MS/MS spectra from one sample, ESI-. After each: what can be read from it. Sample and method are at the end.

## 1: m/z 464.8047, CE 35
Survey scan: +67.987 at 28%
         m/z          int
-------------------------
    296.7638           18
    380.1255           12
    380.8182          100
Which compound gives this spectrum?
Reads as inorganic or metal-containing ion. (p = 0.65). It comes off at 662 s.

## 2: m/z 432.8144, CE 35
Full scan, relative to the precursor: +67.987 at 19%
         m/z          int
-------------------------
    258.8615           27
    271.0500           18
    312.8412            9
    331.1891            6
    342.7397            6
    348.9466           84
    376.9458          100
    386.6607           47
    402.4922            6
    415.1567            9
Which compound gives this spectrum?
Reads as inorganic or metal-containing ion. (p = 0.65). It comes off at 676 s.

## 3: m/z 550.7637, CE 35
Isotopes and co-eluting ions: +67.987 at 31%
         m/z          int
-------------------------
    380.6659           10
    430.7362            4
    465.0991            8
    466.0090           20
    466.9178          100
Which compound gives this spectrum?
Reads as inorganic or metal-containing ion. (p = 0.65). It comes off at 668 s.

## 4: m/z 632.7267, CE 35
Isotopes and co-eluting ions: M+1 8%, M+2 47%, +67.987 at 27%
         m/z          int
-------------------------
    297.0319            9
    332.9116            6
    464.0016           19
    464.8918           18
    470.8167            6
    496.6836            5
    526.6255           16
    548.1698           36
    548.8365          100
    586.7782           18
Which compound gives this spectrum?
Reads as inorganic or metal-containing ion. (p = 0.65). It comes off at 665 s.

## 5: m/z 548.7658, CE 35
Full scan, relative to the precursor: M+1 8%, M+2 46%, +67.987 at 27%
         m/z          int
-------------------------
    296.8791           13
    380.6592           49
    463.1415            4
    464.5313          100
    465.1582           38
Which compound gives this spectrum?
Reads as inorganic or metal-containing ion. (p = 0.65). It comes off at 665 s.

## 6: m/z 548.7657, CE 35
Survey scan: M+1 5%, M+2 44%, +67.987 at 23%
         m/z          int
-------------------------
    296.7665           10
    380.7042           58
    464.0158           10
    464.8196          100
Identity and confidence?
Reads as inorganic or metal-containing ion. (p = 0.65). It comes off at 663 s.

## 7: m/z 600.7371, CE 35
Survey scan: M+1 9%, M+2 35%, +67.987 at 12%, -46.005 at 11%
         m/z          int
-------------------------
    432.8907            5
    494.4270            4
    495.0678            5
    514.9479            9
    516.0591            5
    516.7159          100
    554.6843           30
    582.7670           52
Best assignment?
Reads as inorganic or metal-containing ion. (p = 0.80). It comes off at 675 s.

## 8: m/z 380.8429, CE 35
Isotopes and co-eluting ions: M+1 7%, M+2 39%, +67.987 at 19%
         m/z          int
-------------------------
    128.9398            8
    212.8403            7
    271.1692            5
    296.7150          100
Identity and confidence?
Reads as inorganic or metal-containing ion. (p = 0.65). It comes off at 664 s.

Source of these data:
Listed for the study as a whole: Petroselinum crispum, blank sample
MS platform: LTQ-FT (Thermo Fisher Scientific)
This injection: tissue: shoot; organism: Petroselinum crispum; treatment: cultivation shelf grown, 15N labeled
Title: LC-MS analysis of parsley
